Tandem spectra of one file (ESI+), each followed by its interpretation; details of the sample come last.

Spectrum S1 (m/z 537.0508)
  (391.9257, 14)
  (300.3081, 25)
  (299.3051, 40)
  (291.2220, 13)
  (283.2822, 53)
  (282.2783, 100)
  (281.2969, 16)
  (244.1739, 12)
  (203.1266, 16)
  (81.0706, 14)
By mass alone: 81.0706 C6H9+. tR 515 s.

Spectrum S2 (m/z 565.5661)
  (565.5658, 95) = C36H73N2O2+ (precursor)
  (563.5009, 15)
  (327.3356, 26) = C20H43N2O+
  (310.3111, 54) = C20H40NO+
  (309.3268, 13) = C20H41N2+
  (299.3070, 14) = C18H39N2O+
  (283.2831, 11)
  (282.2793, 100) = C18H36NO+
  (281.2932, 11) = C18H37N2+
  (277.3281, 10)
C36H73N2O2+; most likely C36H72N2O2 as [M+H]+. No structure assigned. tR 523 s.
Structure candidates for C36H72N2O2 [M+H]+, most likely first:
N-[2-(hexadecanoylamino)ethyl]octadecanamide, CCCCCCCCCCCCCCCCCC(=O)NCCNC(=O)CCCCCCCCCCCCCCC: 0.37
N-[4-(hexadecanoylamino)butyl]hexadecanamide, CCCCCCCCCCCCCCCC(=O)NCCCCNC(=O)CCCCCCCCCCCCCCC: 0.13
none of these: 0.50

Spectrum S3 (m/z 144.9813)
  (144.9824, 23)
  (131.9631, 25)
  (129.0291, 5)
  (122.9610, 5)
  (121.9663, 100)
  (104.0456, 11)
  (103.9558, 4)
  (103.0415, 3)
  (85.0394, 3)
Ion formula C2H7ClO3P+; adduct and structure open. This scan alone may not settle the call. Much of the strong signal is not assigned to this ion. tR 538 s.

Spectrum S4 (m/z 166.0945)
  (166.0965, 100) = C8H12N3O+ (precursor)
  (151.0954, 4)
  (149.0714, 3) = C8H9N2O+ loss of NH3
  (125.0914, 6)
  (125.0702, 5) = C6H9N2O+ loss of C2H3N
  (124.0871, 62) = C6H10N3+ loss of C2H2O
  (118.9345, 4)
  (106.0637, 5)
  (106.0454, 5)
  (84.0437, 8) = C4H6NO+ loss of C4H6N2
C8H12N3O+; most likely C8H11N3O as [M+H]+. No structure assigned. tR 530 s.
Structure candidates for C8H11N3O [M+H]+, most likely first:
CC(=O)Nc1ccc(C)c(N)n1 (in silico): 0.08
CC(=O)Nc1cc(C)cc(N)n1 (in silico): 0.04
CC(=O)Nc1nc(N)ccc1C (in silico): 0.03
none of these: 0.85

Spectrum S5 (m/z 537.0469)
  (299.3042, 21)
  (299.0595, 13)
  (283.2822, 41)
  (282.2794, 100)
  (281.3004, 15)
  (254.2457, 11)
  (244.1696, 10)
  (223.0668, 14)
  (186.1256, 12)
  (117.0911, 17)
By mass alone: 117.0911 C6H13O2+. tR 516 s.

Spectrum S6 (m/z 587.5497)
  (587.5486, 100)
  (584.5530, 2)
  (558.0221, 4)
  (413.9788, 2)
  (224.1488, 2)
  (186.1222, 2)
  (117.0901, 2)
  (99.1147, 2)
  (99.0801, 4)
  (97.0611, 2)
Tentative composition C36H72N2NaO2+. This ion alone may not settle the call. tR 539 s.

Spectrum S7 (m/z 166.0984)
  (166.0974, 100) = C8H12N3O+ (precursor)
  (149.0822, 3)
  (125.0784, 6)
  (124.0863, 81) = C6H10N3+ loss of C2H2O
  (83.0539, 4)
C8H12N3O+; most likely C8H11N3O as [M+H]+. No structure assigned. Class: Organonitrogen compounds. This scan alone may not settle the call. tR 535 s.

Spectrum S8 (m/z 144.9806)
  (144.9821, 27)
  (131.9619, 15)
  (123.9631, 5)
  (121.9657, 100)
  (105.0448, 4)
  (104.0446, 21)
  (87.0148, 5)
Tentative composition C2H7ClO3P+. This scan alone may not settle the call. Much of the strong signal is not assigned to this ion. tR 531 s.

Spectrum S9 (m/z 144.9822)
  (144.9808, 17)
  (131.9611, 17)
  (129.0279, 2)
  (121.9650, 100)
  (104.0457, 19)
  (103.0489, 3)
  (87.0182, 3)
Ion formula C2H7ClO3P+; adduct and structure open. This scan alone may not settle the call. Much of the strong signal is not assigned to this ion. tR 539 s.

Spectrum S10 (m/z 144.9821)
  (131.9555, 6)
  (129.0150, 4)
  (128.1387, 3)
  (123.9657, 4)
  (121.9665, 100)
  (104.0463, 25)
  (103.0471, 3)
Tentative composition C2H7ClO3P+. This scan alone may not settle the call. Much of the strong signal is not assigned to this ion. tR 533 s.

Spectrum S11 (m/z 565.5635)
  (565.5667, 93) = C36H73N2O2+ (precursor)
  (563.3868, 21)
  (327.3330, 11)
  (311.3146, 18)
  (310.3099, 85) = C20H40NO+
  (309.3315, 28)
  (283.2850, 14)
  (282.2788, 100) = C18H36NO+
  (281.3013, 18)
  (175.1342, 11) = C12H17N+•
Tentatively N-[2-(hexadecanoylamino)ethyl]octadecanamide, CCCCCCCCCCCCCCCCCC(=O)NCCNC(=O)CCCCCCCCCCCCCCC or a related isomer (C36H72N2O2, [M+H]+). This scan alone may not settle the call. tR 526 s.
Structure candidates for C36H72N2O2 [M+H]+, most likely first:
N-[2-(hexadecanoylamino)ethyl]octadecanamide, CCCCCCCCCCCCCCCCCC(=O)NCCNC(=O)CCCCCCCCCCCCCCC: 0.69
none of these: 0.31

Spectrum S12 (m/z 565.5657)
  (565.5662, 100) = C36H73N2O2+ (precursor)
  (327.3395, 14)
  (311.3088, 10)
  (310.3113, 70) = C20H40NO+
  (309.3302, 10)
  (299.3044, 13) = C18H39N2O+
  (283.2816, 11)
  (282.2784, 61) = C18H36NO+
  (281.2957, 16) = C18H37N2+
  (233.1752, 6)
[M+H]+ of C36H72N2O2; probably N-[2-(hexadecanoylamino)ethyl]octadecanamide, CCCCCCCCCCCCCCCCCC(=O)NCCNC(=O)CCCCCCCCCCCCCCC or a near isomer. Class: Fatty Acyls. This scan alone may not settle the call. tR 535 s.
Structure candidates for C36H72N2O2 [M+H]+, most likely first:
N-[2-(hexadecanoylamino)ethyl]octadecanamide, CCCCCCCCCCCCCCCCCC(=O)NCCNC(=O)CCCCCCCCCCCCCCC: 0.74
none of these: 0.26

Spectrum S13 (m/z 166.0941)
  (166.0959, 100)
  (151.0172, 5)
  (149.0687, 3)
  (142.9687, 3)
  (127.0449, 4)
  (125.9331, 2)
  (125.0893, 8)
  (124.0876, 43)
Tentative formulas, best first: C6H13N3NaO+ (score 0.09, explains 44%). tR 514 s.

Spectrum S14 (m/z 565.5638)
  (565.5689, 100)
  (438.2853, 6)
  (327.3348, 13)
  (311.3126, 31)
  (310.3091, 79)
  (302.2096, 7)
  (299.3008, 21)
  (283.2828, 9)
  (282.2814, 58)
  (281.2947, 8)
Ion formula C36H73N2O2+; adduct and structure open. This scan alone may not settle the call. tR 532 s.

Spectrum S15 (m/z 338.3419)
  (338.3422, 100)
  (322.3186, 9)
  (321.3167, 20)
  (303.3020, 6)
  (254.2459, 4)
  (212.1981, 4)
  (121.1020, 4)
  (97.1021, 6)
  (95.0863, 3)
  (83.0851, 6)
Ion formula C22H44NO+; adduct and structure open. This scan alone may not settle the call. tR 500 s.

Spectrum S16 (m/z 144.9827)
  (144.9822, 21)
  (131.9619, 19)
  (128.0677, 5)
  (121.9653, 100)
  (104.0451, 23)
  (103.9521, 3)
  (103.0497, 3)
Tentative composition C5H2N2NaS+. This scan alone may not settle the call. Much of the strong signal is not assigned to this ion. tR 537 s.

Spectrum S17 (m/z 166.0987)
  (166.0965, 100) = C8H12N3O+ (precursor)
  (148.0929, 2)
  (148.0519, 5)
  (142.9659, 4)
  (125.0847, 11)
  (124.0857, 74) = C6H10N3+ loss of C2H2O
  (107.0460, 2)
  (84.0413, 4)
  (83.0540, 3)
C8H12N3O+; most likely C8H11N3O as [M+H]+. No structure assigned. This scan alone may not settle the call. tR 525 s.
Structure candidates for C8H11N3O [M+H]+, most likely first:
N-(4,6-dimethylpyrimidin-2-yl)acetamide, CC(=O)Nc1nc(C)cc(C)n1: 0.23
none of these: 0.77

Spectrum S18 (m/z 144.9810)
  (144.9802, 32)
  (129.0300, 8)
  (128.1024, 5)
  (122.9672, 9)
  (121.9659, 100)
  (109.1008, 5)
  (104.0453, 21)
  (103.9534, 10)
Tentative composition C2H7ClO3P+. This scan alone may not settle the call. Much of the strong signal is not assigned to this ion. tR 535 s.

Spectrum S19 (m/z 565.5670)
  (565.5675, 100) = C36H73N2O2+ (precursor)
  (328.3412, 2)
  (327.3380, 11) = C20H43N2O+
  (311.3129, 12)
  (310.3107, 53) = C20H40NO+
  (309.3253, 12) = C20H41N2+
  (299.3050, 17) = C18H39N2O+
  (283.2835, 12)
  (282.2791, 59) = C18H36NO+
  (281.2962, 11) = C18H37N2+
[M+H]+ of C36H72N2O2; probably N-[2-(hexadecanoylamino)ethyl]octadecanamide, CCCCCCCCCCCCCCCCCC(=O)NCCNC(=O)CCCCCCCCCCCCCCC or a near isomer. Class: Fatty Acyls. tR 540 s.
Structure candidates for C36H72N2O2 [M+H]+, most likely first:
N-[2-(hexadecanoylamino)ethyl]octadecanamide, CCCCCCCCCCCCCCCCCC(=O)NCCNC(=O)CCCCCCCCCCCCCCC: 0.73
none of these: 0.27

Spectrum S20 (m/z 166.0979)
  (166.0975, 100) = C8H12N3O+ (precursor)
  (150.0610, 3)
  (148.0853, 5)
  (139.1107, 3)
  (125.1291, 4)
  (125.0878, 8)
  (125.0585, 3)
  (124.0868, 76) = C6H10N3+ loss of C2H2O
  (85.0413, 7)
  (84.0436, 11) = C4H6NO+ loss of C4H6N2
Tentative composition C8H12N3O+. This scan alone may not settle the call. tR 540 s.
Structure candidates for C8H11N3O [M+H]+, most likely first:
CC(=O)Nc1cnc(C)nc1C (in silico): 0.05
N-(2,5-dimethylpyrimidin-4-yl)acetamide, CC(=O)Nc1nc(C)ncc1C (in silico): 0.04
N-(4,6-dimethylpyrimidin-2-yl)acetamide, CC(=O)Nc1nc(C)cc(C)n1: 0.04
1-(4,6-dimethyl-1,3,5-triazin-2-yl)propan-2-one, CC(=O)Cc1nc(C)nc(C)n1: 0.04
none of these: 0.83

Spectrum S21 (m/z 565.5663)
  (565.5666, 100) = C36H73N2O2+ (precursor)
  (327.3387, 15)
  (311.3127, 17)
  (310.3096, 81) = C20H40NO+
  (309.3257, 12) = C20H41N2+
  (299.3086, 14)
  (283.2832, 14)
  (282.2793, 79) = C18H36NO+
  (281.2979, 33)
  (117.0910, 12) = C6H13O2+
[M+H]+ of C36H72N2O2; probably N-[2-(hexadecanoylamino)ethyl]octadecanamide, CCCCCCCCCCCCCCCCCC(=O)NCCNC(=O)CCCCCCCCCCCCCCC or a near isomer. Class: Fatty Acyls. This scan alone may not settle the call. tR 533 s.
Structure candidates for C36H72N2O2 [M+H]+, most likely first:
N-[2-(hexadecanoylamino)ethyl]octadecanamide, CCCCCCCCCCCCCCCCCC(=O)NCCNC(=O)CCCCCCCCCCCCCCC: 0.74
none of these: 0.26

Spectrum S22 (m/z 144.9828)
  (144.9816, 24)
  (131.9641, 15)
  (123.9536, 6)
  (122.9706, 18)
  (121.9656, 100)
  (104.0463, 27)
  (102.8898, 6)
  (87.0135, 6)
Tentative composition C5H2N2NaS+. This scan alone may not settle the call. Much of the strong signal is not assigned to this ion. tR 532 s.

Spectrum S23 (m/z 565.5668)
  (565.5675, 95) = C36H73N2O2+ (precursor)
  (563.3715, 6)
  (327.3317, 10)
  (311.3126, 25)
  (310.3105, 54) = C20H40NO+
  (309.3351, 15)
  (299.3063, 13) = C18H39N2O+
  (283.2769, 7)
  (282.2777, 100) = C18H36NO+
  (281.3026, 14)
[M+H]+ of C36H72N2O2; probably N-[2-(hexadecanoylamino)ethyl]octadecanamide, CCCCCCCCCCCCCCCCCC(=O)NCCNC(=O)CCCCCCCCCCCCCCC or a near isomer. Class: Fatty Acyls. This scan alone may not settle the call. tR 534 s.
Structure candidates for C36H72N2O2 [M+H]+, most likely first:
N-[2-(hexadecanoylamino)ethyl]octadecanamide, CCCCCCCCCCCCCCCCCC(=O)NCCNC(=O)CCCCCCCCCCCCCCC: 0.74
none of these: 0.26

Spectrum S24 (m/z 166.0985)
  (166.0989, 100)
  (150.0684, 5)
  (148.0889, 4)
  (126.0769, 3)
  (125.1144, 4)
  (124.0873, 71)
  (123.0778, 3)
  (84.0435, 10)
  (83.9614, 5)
Losses from the precursor: C2H2O to 124.0873. By mass alone: 84.0435 C4H6NO+. Tentative formulas, best first: C8H12N3O+ (score 0.10, explains 57%). tR 534 s.

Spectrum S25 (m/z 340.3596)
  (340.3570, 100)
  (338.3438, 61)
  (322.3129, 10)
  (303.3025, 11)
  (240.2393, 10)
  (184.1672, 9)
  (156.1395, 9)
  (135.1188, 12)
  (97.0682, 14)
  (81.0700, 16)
Tentative composition C22H46NO+. This scan alone may not settle the call. tR 532 s.

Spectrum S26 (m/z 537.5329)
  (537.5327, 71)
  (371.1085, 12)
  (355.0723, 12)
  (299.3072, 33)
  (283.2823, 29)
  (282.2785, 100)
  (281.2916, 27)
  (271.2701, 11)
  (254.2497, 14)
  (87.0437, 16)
Ion formula C34H69N2O2+; adduct and structure open. This scan alone may not settle the call. tR 512 s.

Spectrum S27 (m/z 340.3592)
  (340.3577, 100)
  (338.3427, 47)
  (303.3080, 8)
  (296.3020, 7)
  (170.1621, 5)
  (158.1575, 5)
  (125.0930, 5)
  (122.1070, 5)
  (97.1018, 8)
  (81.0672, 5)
Tentative composition C22H46NO+. This scan alone may not settle the call. tR 535 s.

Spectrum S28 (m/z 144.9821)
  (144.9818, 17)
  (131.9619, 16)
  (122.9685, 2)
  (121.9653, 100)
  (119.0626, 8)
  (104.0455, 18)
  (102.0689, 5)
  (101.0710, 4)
Tentative composition C2H7ClO3P+. This scan alone may not settle the call. Much of the strong signal is not assigned to this ion. tR 535 s.

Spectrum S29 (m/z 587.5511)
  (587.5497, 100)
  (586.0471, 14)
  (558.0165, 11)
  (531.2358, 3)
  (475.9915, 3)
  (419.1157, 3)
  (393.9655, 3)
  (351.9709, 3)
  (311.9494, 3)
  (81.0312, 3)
Tentative composition C36H72N2NaO2+. This ion alone may not settle the call. tR 539 s.

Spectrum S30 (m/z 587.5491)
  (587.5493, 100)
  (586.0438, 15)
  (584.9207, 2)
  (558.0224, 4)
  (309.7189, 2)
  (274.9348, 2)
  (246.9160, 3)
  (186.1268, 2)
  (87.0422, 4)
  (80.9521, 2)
Ion formula C36H72N2NaO2+; adduct and structure open. This ion alone may not settle the call. tR 541 s.

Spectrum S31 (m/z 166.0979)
  (166.0968, 97) = C8H12N3O+ (precursor)
  (148.0831, 5)
  (125.1056, 6)
  (125.0847, 13)
  (124.0873, 100) = C6H10N3+ loss of C2H2O
  (84.0471, 6)
C8H12N3O+; most likely C8H11N3O as [M+H]+. No structure assigned. tR 511 s.
Structure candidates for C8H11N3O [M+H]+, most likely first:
CC(=O)Nc1cc(C)cc(N)n1 (in silico): 0.10
CC(=O)Nc1ccc(C)c(N)n1 (in silico): 0.03
CC(=O)Nc1nc(N)ccc1C (in silico): 0.03
none of these: 0.84

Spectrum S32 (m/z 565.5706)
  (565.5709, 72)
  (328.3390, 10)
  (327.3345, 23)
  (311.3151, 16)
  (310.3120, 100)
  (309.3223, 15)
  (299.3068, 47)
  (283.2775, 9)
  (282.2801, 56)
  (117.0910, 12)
By mass alone: 117.0910 C6H13O2+. tR 526 s.

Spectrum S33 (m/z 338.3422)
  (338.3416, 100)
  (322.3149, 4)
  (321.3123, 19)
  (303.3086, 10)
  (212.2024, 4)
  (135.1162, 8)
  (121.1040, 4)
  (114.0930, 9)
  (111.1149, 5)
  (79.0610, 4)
Ion formula C22H44NO+; adduct and structure open. This scan alone may not settle the call. tR 499 s.

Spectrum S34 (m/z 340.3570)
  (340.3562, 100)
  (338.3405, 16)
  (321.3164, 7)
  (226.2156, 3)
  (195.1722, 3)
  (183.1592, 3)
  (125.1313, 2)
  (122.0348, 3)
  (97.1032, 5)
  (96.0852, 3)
Tentative composition C22H46NO+. tR 533 s.

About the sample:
Acquired on: maXis
Study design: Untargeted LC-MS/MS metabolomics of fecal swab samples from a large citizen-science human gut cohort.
This injection: run type: blank
Data set: AmericanGut3K dataset
